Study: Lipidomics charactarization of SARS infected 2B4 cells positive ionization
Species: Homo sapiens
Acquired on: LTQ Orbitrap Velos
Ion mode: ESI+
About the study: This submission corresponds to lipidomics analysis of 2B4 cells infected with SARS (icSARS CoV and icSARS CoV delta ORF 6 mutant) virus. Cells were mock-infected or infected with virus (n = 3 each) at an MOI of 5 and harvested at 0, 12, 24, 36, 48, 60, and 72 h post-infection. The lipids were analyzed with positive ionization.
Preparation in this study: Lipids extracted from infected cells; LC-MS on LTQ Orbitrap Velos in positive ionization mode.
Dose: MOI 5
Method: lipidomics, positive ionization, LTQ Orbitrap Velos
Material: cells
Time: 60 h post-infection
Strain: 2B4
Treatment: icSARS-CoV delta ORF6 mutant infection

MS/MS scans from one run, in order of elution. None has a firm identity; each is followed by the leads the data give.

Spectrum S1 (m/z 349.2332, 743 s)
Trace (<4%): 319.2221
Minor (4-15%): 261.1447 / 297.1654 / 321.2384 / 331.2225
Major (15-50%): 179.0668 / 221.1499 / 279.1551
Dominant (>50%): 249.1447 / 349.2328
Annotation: Candidate ion formulas, none certain: C19H34NaO4+ (score 0.38, explains 95%).

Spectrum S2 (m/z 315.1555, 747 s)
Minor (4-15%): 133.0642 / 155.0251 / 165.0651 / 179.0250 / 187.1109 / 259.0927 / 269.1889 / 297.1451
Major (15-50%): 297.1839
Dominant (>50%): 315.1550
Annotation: Ion formula probably C17H24NaO4+. This ion alone may not settle the call.

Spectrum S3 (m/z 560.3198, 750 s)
Minor (4-15%): 119.0849 [C9H11+] / 185.1165 [C10H17O3+] / 305.1517 [C21H21O2+] / 334.2404
Major (15-50%): 101.0593 [C5H9O2+] / 129.0541 [C6H9O3+] / 185.0801 [C9H13O4+]
Dominant (>50%): 111.0436 [C6H7O2+] / 173.0952 [C12H13O+] / 191.1059 [C12H15O2+]
Annotation: Likely formula C31H42O8 ([M+NH4]+, ion C31H46NO8+). Likely class: Benzene and substituted derivatives. Estimated probability 0.72.

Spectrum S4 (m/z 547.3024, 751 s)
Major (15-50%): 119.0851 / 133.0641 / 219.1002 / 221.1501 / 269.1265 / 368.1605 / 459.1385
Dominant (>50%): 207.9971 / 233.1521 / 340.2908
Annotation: By mass alone: 119.0851 C9H11+.

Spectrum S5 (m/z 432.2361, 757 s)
Minor (4-15%): 98.9837 / 135.0799 [C9H11O+] / 206.1646 / 233.1510 / 265.1788 [C16H25O3+] / 279.1910 / 362.2717 / 371.1599
Major (15-50%): 361.2690
Dominant (>50%): 191.1059 [C12H15O2+]
Annotation: Tentatively CC(C)(c1ccc(OCC(O)COCC2CO2)cc1)c1ccc(OCC2CO2)cc1 or a related isomer (C24H30O6, [M+NH4]+). Likely class: Benzene and substituted derivatives. Estimated probability 0.51.
Structure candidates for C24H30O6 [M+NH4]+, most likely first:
  0.14 CC(C)(c1ccc(OCC(O)COCC2CO2)cc1)c1ccc(OCC2CO2)cc1
  0.86 other

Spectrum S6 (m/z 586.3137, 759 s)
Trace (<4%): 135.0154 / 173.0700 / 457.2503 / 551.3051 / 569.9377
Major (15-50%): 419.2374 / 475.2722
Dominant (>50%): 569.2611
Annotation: Composition C36H44NO6+; not identified further. This scan alone may not settle the call. Some main peaks are unassigned, so the spectrum may be mixed.

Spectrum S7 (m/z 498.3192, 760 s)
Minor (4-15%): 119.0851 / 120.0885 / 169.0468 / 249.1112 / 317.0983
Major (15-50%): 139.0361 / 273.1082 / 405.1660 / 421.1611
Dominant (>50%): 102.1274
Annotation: By mass alone: 119.0851 C9H11+, 102.1274 C6H16N+.

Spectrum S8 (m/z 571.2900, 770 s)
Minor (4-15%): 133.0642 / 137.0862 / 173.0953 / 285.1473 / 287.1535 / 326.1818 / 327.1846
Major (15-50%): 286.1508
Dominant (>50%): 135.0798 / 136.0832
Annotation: By mass alone: 135.0798 C9H11O+.

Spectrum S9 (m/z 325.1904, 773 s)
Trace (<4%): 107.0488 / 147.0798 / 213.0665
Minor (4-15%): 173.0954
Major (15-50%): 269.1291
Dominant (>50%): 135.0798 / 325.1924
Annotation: Losses from the precursor: C4H8 to 269.1291. By mass alone: 135.0798 C9H11O+. Candidate ion formulas, none certain: C19H30ClO2+ (score 0.13, explains 93%).

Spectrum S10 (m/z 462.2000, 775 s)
Minor (4-15%): 121.0916 / 135.0792 [C9H11O+]
Major (15-50%): 133.0642 [C9H9O+] / 134.0674 / 347.2536 / 348.2569
Dominant (>50%): 119.0850 [C9H11+] / 120.0883 / 391.2795 / 392.2828
Annotation: Ion formula probably C26H28N3O5+. This scan alone may not settle the call. Estimated probability 0.78.

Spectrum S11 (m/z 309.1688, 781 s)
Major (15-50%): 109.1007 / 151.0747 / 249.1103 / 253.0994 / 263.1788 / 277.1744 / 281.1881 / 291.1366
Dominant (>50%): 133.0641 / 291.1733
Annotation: By mass alone: 109.1007 C8H13+.

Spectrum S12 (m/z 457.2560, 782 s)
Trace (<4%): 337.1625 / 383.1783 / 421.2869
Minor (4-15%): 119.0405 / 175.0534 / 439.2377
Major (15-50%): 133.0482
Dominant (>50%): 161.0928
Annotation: Ion formula probably C27H37O6+. This scan alone may not settle the call. Some main peaks are unassigned, so the spectrum may be mixed.

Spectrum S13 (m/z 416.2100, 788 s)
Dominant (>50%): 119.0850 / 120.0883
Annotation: By mass alone: 119.0850 C9H11+.

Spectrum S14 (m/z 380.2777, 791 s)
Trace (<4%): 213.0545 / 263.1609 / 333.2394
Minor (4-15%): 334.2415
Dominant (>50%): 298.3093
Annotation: Ion formula probably C22H38NO4+. This scan alone may not settle the call. Some main peaks are unassigned, so the spectrum may be mixed.

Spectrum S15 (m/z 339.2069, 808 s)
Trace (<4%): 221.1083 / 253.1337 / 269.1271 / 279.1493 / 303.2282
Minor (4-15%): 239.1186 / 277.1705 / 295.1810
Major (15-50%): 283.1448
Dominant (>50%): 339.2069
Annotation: Losses from the precursor: C4H8 to 283.1448. Candidate ion formulas, none certain: C19H32O3P+ (score 0.33, explains 81%); C20H32ClO2+ (score 0.17, explains 81%).
